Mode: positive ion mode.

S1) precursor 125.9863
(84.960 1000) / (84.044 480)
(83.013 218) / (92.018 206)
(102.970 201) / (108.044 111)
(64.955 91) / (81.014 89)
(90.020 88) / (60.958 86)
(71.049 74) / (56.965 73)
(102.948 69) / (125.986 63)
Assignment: Likely inorganic or metal-containing ion. Observed at 733 s.

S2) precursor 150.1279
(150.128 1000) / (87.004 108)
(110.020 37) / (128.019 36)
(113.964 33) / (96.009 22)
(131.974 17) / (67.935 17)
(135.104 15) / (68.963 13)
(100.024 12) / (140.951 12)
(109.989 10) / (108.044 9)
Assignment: Ion formula probably C10H16N+. This spectrum alone may not be enough to confirm it. Observed at 735 s.

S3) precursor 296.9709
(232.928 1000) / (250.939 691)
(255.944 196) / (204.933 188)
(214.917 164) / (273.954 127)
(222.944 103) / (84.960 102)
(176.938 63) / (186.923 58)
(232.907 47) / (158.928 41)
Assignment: Likely inorganic or metal-containing ion. Observed at 732 s.

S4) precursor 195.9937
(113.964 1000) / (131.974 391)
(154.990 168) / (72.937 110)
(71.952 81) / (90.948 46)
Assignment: Likely inorganic or metal-containing ion. Observed at 736 s.

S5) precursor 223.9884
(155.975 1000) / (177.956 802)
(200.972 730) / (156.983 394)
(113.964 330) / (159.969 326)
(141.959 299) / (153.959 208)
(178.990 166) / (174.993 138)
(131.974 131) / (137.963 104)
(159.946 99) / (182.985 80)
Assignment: Likely inorganic or metal-containing ion. Observed at 736 s.

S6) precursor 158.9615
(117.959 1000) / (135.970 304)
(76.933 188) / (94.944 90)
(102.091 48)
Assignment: Likely inorganic or metal-containing ion. Observed at 735 s.

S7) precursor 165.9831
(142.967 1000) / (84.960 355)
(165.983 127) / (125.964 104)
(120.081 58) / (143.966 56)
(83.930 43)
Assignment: Likely inorganic or metal-containing ion. Observed at 736 s.

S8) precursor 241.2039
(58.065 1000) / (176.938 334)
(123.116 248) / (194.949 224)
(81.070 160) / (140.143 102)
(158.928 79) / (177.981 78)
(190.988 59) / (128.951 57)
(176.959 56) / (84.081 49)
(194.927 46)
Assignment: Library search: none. No formula scored well. By mass alone: 58.065 C3H8N+. Observed at 734 s.

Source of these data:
Organism listed for the study: Mammalia
MS platform: Q Exactive
Study design: Fecal samples from 101 individuals of 25 zoo mammal species were profiled by untargeted LC-MS/MS, together with digested food samples and blanks. The study asks whether differences in gut microbiome composition between host species translate into differences in metabolome, and how host phylogeny, diet and gut morphology relate to it.
Extract: 50% methanol
Method: LC-MS/MS, Q Exactive, DDA
Material: in vitro digested food
Study: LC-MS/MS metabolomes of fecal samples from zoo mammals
Tags: Feces
Repository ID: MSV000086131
